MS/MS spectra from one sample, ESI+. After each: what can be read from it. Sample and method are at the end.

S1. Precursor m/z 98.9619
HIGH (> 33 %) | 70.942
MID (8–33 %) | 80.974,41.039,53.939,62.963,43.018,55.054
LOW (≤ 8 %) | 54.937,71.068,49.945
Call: Likely inorganic or metal-containing ion. Confidence 0.80.

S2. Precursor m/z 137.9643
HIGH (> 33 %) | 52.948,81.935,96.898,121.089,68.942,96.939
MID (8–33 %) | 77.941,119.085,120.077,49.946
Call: Likely inorganic or metal-containing ion. Confidence 0.80.

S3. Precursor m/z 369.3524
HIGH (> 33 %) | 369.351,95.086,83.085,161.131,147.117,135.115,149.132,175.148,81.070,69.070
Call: Tentatively 5-beta-cholestan-3-beta,6-beta-diol, CC(C)CCCC(C)C1CCC2C3CC(O)C4CC(O)CCC4(C)C3CCC12C or a related isomer (C27H48O2, [M+H-2H2O]+). Class: Steroids and steroid derivatives. Confidence 0.66.
Peak assignments: 69.070 = C5H9+ | 81.070 = C6H9+ | 83.085 = C6H11+ | 95.086 = C7H11+ | 147.117 = C11H15+ | 149.132 = C11H17+ | 175.148 = C13H19+ loss of C14H26 | 369.351 = C27H45+ precursor
Candidates, with the chance of each: 0.30 Cholesterol, CC(C)CCCC(C)C1CCC2C3CC=C4CC(O)CCC4(C)C3CCC12C as [M+H-H2O]+ | 0.05 5-beta-cholestan-3-beta,6-beta-diol, CC(C)CCCC(C)C1CCC2C3CC(O)C4CC(O)CCC4(C)C3CCC12C as [M+H-2H2O]+ | 0.65 other

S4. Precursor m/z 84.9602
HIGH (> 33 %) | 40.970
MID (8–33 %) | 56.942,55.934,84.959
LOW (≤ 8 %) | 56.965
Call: Likely inorganic or metal-containing ion. Confidence 0.80.

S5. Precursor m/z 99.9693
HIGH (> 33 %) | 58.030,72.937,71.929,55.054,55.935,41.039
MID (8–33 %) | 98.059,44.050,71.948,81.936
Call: No confident match or formula.

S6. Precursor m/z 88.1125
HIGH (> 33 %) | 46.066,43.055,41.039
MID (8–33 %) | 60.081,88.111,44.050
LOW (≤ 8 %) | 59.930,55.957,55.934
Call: Ion C5H14N+, likely [M+H]+ of C5H13N; structure open. Class: Organonitrogen compounds. Confidence 0.89.
Peak assignments: 41.039 = C3H5+ loss of C2H9N | 43.055 = C3H7+ loss of C2H7N | 44.050 = C2H6N+ loss of C3H8 | 46.066 = C2H8N+ loss of C3H6 | 60.081 = C3H10N+ loss of C2H4 | 88.111 = C5H14N+ precursor
Candidates for C5H13N [M+H]+, with the chance of each: 0.16 N-ethylpropan-1-amine, CCCNCC | 0.08 N,N-dimethylpropan-1-amine, CCCN(C)C | 0.04 N-ethylpropan-2-amine, CCNC(C)C | 0.03 methanidyl-methyl-propan-2-ylazanium, [CH2-][NH+](C)C(C)C | 0.69 other

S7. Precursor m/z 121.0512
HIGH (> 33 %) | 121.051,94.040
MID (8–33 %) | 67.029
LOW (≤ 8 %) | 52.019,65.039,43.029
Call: [M+H]+ of C5H4N4, probably Purine, c1ncc2nc[nH]c2n1. Confidence 0.86.
Peak assignments: 52.019 = C3H2N+ loss of C2H3N3 | 67.029 = C3H3N2+ loss of C2H2N2 | 94.040 = C4H4N3+ loss of HCN | 121.051 = C5H5N4+ precursor
Candidates for C5H4N4 [M+H]+, with the chance of each: 0.86 Purine, c1ncc2nc[nH]c2n1 | 0.14 other

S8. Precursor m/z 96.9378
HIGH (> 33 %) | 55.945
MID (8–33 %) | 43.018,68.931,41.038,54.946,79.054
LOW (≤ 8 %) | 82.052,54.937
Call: Likely inorganic or metal-containing ion. Confidence 0.80.

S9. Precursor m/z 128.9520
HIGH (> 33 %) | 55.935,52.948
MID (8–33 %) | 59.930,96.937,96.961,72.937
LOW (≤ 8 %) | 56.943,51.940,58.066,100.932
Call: Likely inorganic or metal-containing ion. Confidence 0.80.

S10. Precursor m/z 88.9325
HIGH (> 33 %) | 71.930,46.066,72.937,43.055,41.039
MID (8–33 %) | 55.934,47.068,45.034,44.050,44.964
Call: Reads as iron adduct ion (FeHO2+). Confidence 0.97.

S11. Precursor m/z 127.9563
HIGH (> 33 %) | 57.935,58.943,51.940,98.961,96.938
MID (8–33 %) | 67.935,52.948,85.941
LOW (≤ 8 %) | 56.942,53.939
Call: Likely inorganic or metal-containing ion. Confidence 0.80.

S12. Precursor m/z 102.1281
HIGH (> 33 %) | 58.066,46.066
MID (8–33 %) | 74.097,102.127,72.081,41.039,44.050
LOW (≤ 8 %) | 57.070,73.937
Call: [M+H]+ of C6H15N, probably Triethylamine, CCN(CC)CC. Class: Organonitrogen compounds. Confidence 0.80.
Peak assignments: 41.039 = C3H5+ loss of C3H11N | 44.050 = C2H6N+ loss of C4H10 | 46.066 = C2H8N+ loss of C4H8 | 57.070 = C4H9+ loss of C2H7N | 58.066 = C3H8N+ loss of C3H8 | 72.081 = C4H10N+ loss of C2H6 | 74.097 = C4H12N+ loss of C2H4 | 102.127 = C6H16N+ precursor
Candidates for C6H15N [M+H]+, with the chance of each: 0.80 Triethylamine, CCN(CC)CC | 0.20 other

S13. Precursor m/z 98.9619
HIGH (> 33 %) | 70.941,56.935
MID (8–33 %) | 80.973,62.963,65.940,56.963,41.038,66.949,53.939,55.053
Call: Likely inorganic or metal-containing ion. Confidence 0.80.

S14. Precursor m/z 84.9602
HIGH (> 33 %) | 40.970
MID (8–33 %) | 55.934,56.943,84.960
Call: Likely inorganic or metal-containing ion. Confidence 0.80.

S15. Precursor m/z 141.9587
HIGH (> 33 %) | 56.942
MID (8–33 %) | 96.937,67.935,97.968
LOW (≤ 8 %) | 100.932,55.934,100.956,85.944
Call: Likely inorganic or metal-containing ion. Confidence 0.80.

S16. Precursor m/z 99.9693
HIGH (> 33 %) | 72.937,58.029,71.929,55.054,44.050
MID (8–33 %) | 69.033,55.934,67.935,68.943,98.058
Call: Unassigned.

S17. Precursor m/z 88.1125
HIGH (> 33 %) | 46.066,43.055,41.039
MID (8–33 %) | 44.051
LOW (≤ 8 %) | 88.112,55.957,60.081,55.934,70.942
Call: Ion C5H14N+, likely [M+H]+ of C5H13N; structure open. Confidence 0.89.
Peak assignments: 41.039 = C3H5+ loss of C2H9N | 43.055 = C3H7+ loss of C2H7N | 46.066 = C2H8N+ loss of C3H6 | 60.081 = C3H10N+ loss of C2H4 | 88.112 = C5H14N+ precursor
Candidates for C5H13N [M+H]+, with the chance of each: 0.16 N-ethylpropan-1-amine, CCCNCC | 0.08 N,N-dimethylpropan-1-amine, CCCN(C)C | 0.04 N-ethylpropan-2-amine, CCNC(C)C | 0.03 methanidyl-methyl-propan-2-ylazanium, [CH2-][NH+](C)C(C)C | 0.69 other

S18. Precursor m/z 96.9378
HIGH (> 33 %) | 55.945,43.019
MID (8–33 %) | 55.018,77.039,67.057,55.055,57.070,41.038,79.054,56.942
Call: Likely inorganic or metal-containing ion. This scan alone may not settle the call. Confidence 0.78.

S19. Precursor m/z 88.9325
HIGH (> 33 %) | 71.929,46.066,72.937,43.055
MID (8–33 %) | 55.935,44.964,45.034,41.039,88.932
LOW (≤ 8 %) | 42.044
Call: Reads as iron adduct ion (FeHO2+). Confidence 0.97.

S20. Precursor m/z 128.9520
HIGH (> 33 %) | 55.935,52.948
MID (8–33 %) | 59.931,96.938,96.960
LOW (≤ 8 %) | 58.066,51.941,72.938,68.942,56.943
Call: Likely inorganic or metal-containing ion. Confidence 0.80.

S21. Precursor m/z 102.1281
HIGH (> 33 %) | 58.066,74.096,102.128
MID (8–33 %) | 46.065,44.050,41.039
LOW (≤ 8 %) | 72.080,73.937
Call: [M+H]+ of C6H15N, probably Triethylamine, CCN(CC)CC. Class: Organonitrogen compounds. Confidence 0.80.
Peak assignments: 41.039 = C3H5+ loss of C3H11N | 44.050 = C2H6N+ loss of C4H10 | 46.065 = C2H8N+ loss of C4H8 | 58.066 = C3H8N+ loss of C3H8 | 72.080 = C4H10N+ loss of C2H6 | 74.096 = C4H12N+ loss of C2H4 | 102.128 = C6H16N+ precursor
Candidates for C6H15N [M+H]+, with the chance of each: 0.80 Triethylamine, CCN(CC)CC | 0.20 other

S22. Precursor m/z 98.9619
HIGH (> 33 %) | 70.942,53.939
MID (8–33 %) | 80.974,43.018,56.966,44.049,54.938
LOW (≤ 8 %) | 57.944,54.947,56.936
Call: Likely inorganic or metal-containing ion. Confidence 0.80.

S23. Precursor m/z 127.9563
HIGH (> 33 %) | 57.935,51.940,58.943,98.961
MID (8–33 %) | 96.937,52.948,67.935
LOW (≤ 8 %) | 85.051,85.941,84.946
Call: Likely inorganic or metal-containing ion. Confidence 0.80.

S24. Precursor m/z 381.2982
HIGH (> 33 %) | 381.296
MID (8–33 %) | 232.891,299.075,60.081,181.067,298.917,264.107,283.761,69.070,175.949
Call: Small ions: 69.070 C5H9+, 60.081 C3H10N+.

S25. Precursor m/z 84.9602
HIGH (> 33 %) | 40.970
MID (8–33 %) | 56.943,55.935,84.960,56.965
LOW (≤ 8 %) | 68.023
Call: Likely inorganic or metal-containing ion. Confidence 0.80.

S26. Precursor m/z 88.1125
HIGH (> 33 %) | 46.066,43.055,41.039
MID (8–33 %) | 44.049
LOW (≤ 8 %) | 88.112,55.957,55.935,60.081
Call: Ion C5H14N+, likely [M+H]+ of C5H13N; structure open. Confidence 0.89.
Peak assignments: 41.039 = C3H5+ loss of C2H9N | 43.055 = C3H7+ loss of C2H7N | 44.049 = C2H6N+ loss of C3H8 | 46.066 = C2H8N+ loss of C3H6 | 88.112 = C5H14N+ precursor
Candidates for C5H13N [M+H]+, with the chance of each: 0.16 N-ethylpropan-1-amine, CCCNCC | 0.08 N,N-dimethylpropan-1-amine, CCCN(C)C | 0.04 N-ethylpropan-2-amine, CCNC(C)C | 0.03 methanidyl-methyl-propan-2-ylazanium, [CH2-][NH+](C)C(C)C | 0.69 other

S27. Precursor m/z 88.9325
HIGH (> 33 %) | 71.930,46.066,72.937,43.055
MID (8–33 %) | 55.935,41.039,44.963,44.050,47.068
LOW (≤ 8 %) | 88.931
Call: Reads as iron adduct ion (FeHO2+). Confidence 0.97.

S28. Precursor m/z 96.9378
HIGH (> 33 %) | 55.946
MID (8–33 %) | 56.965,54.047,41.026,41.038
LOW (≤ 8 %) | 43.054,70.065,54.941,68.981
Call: Likely inorganic or metal-containing ion. Confidence 0.80.

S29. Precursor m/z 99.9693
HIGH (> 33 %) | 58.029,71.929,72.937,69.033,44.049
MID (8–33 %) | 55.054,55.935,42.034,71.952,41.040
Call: No annotation.

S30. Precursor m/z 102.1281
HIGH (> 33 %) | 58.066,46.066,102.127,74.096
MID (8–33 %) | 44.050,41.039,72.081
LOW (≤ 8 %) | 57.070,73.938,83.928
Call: [M+H]+ of C6H15N, probably Triethylamine, CCN(CC)CC. Confidence 0.80.
Peak assignments: 41.039 = C3H5+ loss of C3H11N | 44.050 = C2H6N+ loss of C4H10 | 46.066 = C2H8N+ loss of C4H8 | 57.070 = C4H9+ loss of C2H7N | 58.066 = C3H8N+ loss of C3H8 | 72.081 = C4H10N+ loss of C2H6 | 74.096 = C4H12N+ loss of C2H4 | 102.127 = C6H16N+ precursor
Candidates for C6H15N [M+H]+, with the chance of each: 0.80 Triethylamine, CCN(CC)CC | 0.20 other

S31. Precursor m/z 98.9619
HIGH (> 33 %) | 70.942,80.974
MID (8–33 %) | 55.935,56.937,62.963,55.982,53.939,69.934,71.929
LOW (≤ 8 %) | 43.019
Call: Likely inorganic or metal-containing ion. Confidence 0.80.

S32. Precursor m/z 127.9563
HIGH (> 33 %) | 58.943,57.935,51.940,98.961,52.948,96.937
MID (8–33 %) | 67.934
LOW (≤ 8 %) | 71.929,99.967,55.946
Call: Likely inorganic or metal-containing ion. Confidence 0.80.

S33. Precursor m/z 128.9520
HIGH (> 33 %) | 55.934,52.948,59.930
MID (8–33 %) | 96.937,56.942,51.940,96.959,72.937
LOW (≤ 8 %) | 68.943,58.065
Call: Likely inorganic or metal-containing ion. Confidence 0.80.

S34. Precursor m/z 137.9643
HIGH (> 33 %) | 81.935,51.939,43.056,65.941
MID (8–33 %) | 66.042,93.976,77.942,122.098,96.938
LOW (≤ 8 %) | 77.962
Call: Likely inorganic or metal-containing ion. Confidence 0.65.

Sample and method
Species: Homo sapiens
Acquired on: 6545 Q-TOF LC/MS
Dose: 05 uL injection
Dataset: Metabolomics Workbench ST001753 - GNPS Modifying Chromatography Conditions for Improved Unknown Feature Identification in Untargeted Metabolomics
Tags: GNPS
MassIVE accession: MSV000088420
